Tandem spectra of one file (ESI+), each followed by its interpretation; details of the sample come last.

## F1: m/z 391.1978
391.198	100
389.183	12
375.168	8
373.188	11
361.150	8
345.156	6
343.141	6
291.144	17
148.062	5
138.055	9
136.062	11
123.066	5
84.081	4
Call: Ion C19H27N4O5+, likely [M+H]+ of C19H26N4O5; structure open. Estimated probability 0.85. Retention 4.1 min.
Ranked candidates for C19H26N4O5 [M+H]+: COc1cc2c(N(C)C)nc(N3CCC(C(=O)O)CC3)nc2c(OC)c1OC, p=6%; COc1cc(Cc2cnc(NCCCCC(=O)O)nc2N)cc(OC)c1OC (in silico), p=4%; COc1cc(Cc2cnc(N)nc2N)cc(OCCCCCC(=O)O)c1OC, p=3%; something else, p=87%
Fragment ions: 84.081: C5H10N+; 123.066: C5H7N4+; 136.062: C7H8N2O+•; 138.055: C7H8NO2+; 343.141: C17H19N4O4+ (loss of C2H8O); 345.156: C17H21N4O4+ (loss of C2H6O); 361.150: C17H21N4O5+ (loss of C2H6); 373.188: C19H25N4O4+ (loss of H2O); 375.168: C18H23N4O5+ (loss of CH4); 391.198: C19H27N4O5+ (precursor)

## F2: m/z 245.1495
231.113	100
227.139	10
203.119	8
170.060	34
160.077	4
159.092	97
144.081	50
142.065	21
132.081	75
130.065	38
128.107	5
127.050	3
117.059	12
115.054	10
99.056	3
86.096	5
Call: Best ion formula, uncertain: C11H21N2O4+. Another ion of the same compound would help confirm this. Estimated probability 0.70. Retention 1.1 min.
Fragment ions: 86.096: C5H12N+ (loss of C6H9NO4); 115.054: C9H7+ (loss of C2H14N2O4); 128.107: C7H14NO+ (loss of C4H7NO3); 130.065: C9H8N+ (loss of C2H13NO4); 132.081: C9H10N+ (loss of C2H11NO4); 142.065: C10H8N+ (loss of CH13NO4); 144.081: C10H10N+ (loss of CH11NO4); 159.092: C10H11N2+ (loss of CH10O4); 227.139: C11H19N2O3+ (loss of H2O)

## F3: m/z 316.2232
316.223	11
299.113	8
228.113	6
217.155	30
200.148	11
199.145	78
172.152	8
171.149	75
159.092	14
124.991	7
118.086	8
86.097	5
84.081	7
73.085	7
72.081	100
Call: Tentatively CC(C)C(N)C(=O)NC(C(=O)NC(C(=O)O)C(C)C)C(C)C or a related isomer (C15H29N3O4, [M+H]+). Likely class: Polypeptides. Estimated probability 0.70. Retention 4.9 min.
Ranked candidates for C15H29N3O4 [M+H]+: CC(C)C(N)C(=O)NC(C(=O)NC(C(=O)O)C(C)C)C(C)C, p=70%; something else, p=30%
Fragment ions: 72.081: C4H10N+; 84.081: C5H10N+; 86.097: C5H12N+; 118.086: C5H12NO2+ (loss of C10H18N2O2); 159.092: C10H11N2+ (loss of C5H19NO4); 171.149: C9H19N2O+ (loss of C6H11NO3); 199.145: C10H19N2O2+ (loss of C5H11NO2); 217.155: C10H21N2O3+ (loss of C5H9NO); 316.223: C15H30N3O4+ (precursor)

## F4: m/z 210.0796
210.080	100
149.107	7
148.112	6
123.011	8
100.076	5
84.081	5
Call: [M+H]+ of C7H15NO4S, probably 3[N-Morpholino]propane sulfonic acid, O=S(=O)(O)CCCN1CCOCC1. Estimated probability 0.71. Retention 1.1 min.
Ranked candidates for C7H15NO4S [M+H]+: 3[N-Morpholino]propane sulfonic acid, O=S(=O)(O)CCCN1CCOCC1, p=71%; something else, p=29%
Fragment ions: 84.081: C5H10N+ (loss of C2H6O4S); 100.076: C5H10NO+ methylene-morpholinium; 123.011: C3H7O3S+ (loss of C4H9NO); 210.080: C7H16NO4S+ (precursor)

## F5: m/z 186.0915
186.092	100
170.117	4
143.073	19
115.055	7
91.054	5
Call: Ion C12H12NO+, likely [M+H]+ of C12H11NO; structure open. Estimated probability 0.72. Retention 3.9 min.
Fragment ions: 91.054: C7H7+ (loss of C5H5NO); 115.055: C9H7+ (loss of C3H5NO); 143.073: C10H9N+•; 186.092: C12H12NO+ (precursor)

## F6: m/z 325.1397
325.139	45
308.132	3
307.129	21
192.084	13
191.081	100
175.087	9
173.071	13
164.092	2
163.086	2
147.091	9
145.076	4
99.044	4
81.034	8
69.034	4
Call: [M+H]+ of C15H20N2O6, probably Quinoxalinedione + 2Methyl +, Cc1cc2[nH]c(=O)c(=O)n(CC(O)C(O)C(O)CO)c2cc1C. Estimated probability 0.78. Retention 3.9 min.
Ranked candidates for C15H20N2O6 [M+H]+: Quinoxalinedione + 2Methyl +, Cc1cc2[nH]c(=O)c(=O)n(CC(O)C(O)C(O)CO)c2cc1C, p=78%; Cc1cc2[nH]c(=O)c(=O)[nH]c2c(CC(O)C(O)C(O)CO)c1C, p=5%; something else, p=17%
Fragment ions: 81.034: C5H5O+; 147.091: C9H11N2+ (loss of C6H10O6); 173.071: C10H9N2O+ (loss of C5H12O5); 175.087: C10H11N2O+ (loss of C5H10O5); 191.081: C10H11N2O2+ from *n1c(=O)c(=O)[nH]c2cc(C)c(C)cc21; 307.129: C15H19N2O5+ (loss of H2O); 325.139: C15H21N2O6+ (precursor)

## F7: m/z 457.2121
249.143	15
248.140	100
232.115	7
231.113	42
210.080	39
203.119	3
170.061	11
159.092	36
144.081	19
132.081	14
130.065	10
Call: Best ion formula, uncertain: C20H33N4O6S+. Another ion of the same compound would help confirm this. Estimated probability 0.68. Retention 1.1 min.
Fragment ions: 130.065: C9H8N+; 132.081: C9H10N+; 144.081: C10H10N+; 159.092: C10H11N2+; 170.061: C11H8NO+; 210.080: C7H16NO4S+; 231.113: C13H15N2O2+; 248.140: C13H18N3O2+

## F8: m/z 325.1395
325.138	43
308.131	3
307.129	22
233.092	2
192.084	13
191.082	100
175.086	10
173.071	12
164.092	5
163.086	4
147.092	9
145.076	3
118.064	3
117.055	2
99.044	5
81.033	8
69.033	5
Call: [M+H]+ of C15H20N2O6, probably Quinoxalinedione + 2Methyl +, Cc1cc2[nH]c(=O)c(=O)n(CC(O)C(O)C(O)CO)c2cc1C. Estimated probability 0.78. Retention 3.9 min.
Ranked candidates for C15H20N2O6 [M+H]+: Quinoxalinedione + 2Methyl +, Cc1cc2[nH]c(=O)c(=O)n(CC(O)C(O)C(O)CO)c2cc1C, p=78%; Cc1cc2[nH]c(=O)c(=O)[nH]c2c(CC(O)C(O)C(O)CO)c1C, p=5%; something else, p=17%
Fragment ions: 69.033: C4H5O+; 81.033: C5H5O+; 99.044: C5H7O2+; 147.092: C9H11N2+ (loss of C6H10O6); 164.092: C6H14NO4+ (loss of C9H7NO2); 173.071: C10H9N2O+ (loss of C5H12O5); 175.086: C10H11N2O+ (loss of C5H10O5); 191.082: C10H11N2O2+ from *n1c(=O)c(=O)[nH]c2cc(C)c(C)cc21; 307.129: C15H19N2O5+ (loss of H2O); 325.138: C15H21N2O6+ (precursor)

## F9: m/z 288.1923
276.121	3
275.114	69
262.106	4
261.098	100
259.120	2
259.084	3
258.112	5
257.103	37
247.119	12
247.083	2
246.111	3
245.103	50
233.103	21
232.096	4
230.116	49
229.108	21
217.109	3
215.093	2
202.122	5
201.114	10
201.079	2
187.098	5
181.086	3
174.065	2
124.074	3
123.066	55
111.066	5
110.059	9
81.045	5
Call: Best ion formula, uncertain: C13H26N3O4+. Much of the strong signal is not assigned to this ion. Retention 2.3 min.

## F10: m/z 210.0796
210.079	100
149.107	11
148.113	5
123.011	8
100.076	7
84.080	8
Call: Best ion formula, uncertain: C7H16NO4S+. Estimated probability 0.75. Retention 1.1 min.
Fragment ions: 84.080: C5H10N+ (loss of C2H6O4S); 100.076: C5H10NO+ (loss of C2H6O3S); 123.011: C3H7O3S+ (loss of C4H9NO); 210.079: C7H16NO4S+ (precursor)

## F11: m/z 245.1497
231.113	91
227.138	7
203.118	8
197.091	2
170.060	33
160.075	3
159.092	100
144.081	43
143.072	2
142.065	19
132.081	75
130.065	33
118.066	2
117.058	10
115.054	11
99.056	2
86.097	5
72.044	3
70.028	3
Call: Best ion formula, uncertain: C11H21N2O4+. Another ion of the same compound would help confirm this. Estimated probability 0.84. Retention 1.1 min.
Fragment ions: 86.097: C5H12N+ (loss of C6H9NO4); 115.054: C9H7+ (loss of C2H14N2O4); 130.065: C9H8N+ (loss of C2H13NO4); 132.081: C9H10N+ (loss of C2H11NO4); 142.065: C10H8N+ (loss of CH13NO4); 144.081: C10H10N+ (loss of CH11NO4); 159.092: C10H11N2+ (loss of CH10O4); 227.138: C11H19N2O3+ (loss of H2O)

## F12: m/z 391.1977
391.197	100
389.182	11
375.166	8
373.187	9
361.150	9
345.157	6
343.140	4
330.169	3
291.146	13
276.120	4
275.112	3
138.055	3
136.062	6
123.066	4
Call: Ion C19H27N4O5+, likely [M+H]+ of C19H26N4O5; structure open. Estimated probability 0.85. Retention 4.1 min.
Ranked candidates for C19H26N4O5 [M+H]+: COc1cc2c(N(C)C)nc(N3CCC(C(=O)O)CC3)nc2c(OC)c1OC, p=6%; COc1cc(Cc2cnc(NCCCCC(=O)O)nc2N)cc(OC)c1OC (in silico), p=4%; COc1cc(Cc2cnc(N)nc2N)cc(OCCCCCC(=O)O)c1OC, p=3%; something else, p=87%
Fragment ions: 138.055: C7H8NO2+; 291.146: C14H19N4O3+ (loss of C5H8O2); 330.169: C17H22N4O3+•; 343.140: C17H19N4O4+ (loss of C2H8O); 345.157: C17H21N4O4+ (loss of C2H6O); 361.150: C17H21N4O5+ (loss of C2H6); 373.187: C19H25N4O4+ (loss of H2O); 375.166: C18H23N4O5+ (loss of CH4); 391.197: C19H27N4O5+ (precursor)

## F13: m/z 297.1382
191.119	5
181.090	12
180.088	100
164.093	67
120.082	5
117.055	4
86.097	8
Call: By mass alone: 86.097 C5H12N+. No formula scored well. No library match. Retention 1.2 min.

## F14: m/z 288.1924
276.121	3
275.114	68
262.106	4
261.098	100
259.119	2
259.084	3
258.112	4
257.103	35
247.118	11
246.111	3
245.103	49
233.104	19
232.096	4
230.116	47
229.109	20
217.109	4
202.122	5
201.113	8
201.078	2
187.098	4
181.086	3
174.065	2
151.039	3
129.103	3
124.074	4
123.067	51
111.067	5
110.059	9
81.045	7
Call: Best ion formula, uncertain: C13H26N3O4+. Much of the strong signal is not assigned to this ion. Retention 2.3 min.

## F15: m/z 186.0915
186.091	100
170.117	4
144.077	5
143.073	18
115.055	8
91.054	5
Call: Ion C12H12NO+, likely [M+H]+ of C12H11NO; structure open. Estimated probability 0.71. Retention 3.9 min.
Fragment ions: 91.054: C7H7+ (loss of C5H5NO); 115.055: C9H7+ (loss of C3H5NO); 143.073: C10H9N+•; 186.091: C12H12NO+ (precursor)

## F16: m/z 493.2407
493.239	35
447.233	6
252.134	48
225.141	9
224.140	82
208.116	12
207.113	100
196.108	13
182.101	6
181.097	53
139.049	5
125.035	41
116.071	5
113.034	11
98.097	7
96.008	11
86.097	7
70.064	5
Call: Best ion formula, uncertain: C22H33N6O7+. Estimated probability 0.54. Retention 5.0 min.
Fragment ions: 70.064: C4H8N+; 86.097: C5H12N+; 96.008: C4H2NO2+; 98.097: C6H12N+; 113.034: C4H5N2O2+; 116.071: C5H10NO2+; 125.035: C5H5N2O2+; 181.097: C9H13N2O2+; 196.108: C9H14N3O2+; 207.113: C11H15N2O2+; 224.140: C11H18N3O2+; 252.134: C12H18N3O3+; 493.239: C22H33N6O7+ (precursor)

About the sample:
Source: Burkholderia cenocepacia
Instrument: impact II
Genotype: wild type
Medium: synthetic CF sputum medium (SCFM2)
Strain: K56-2
Method: positive mode, impact II
Project: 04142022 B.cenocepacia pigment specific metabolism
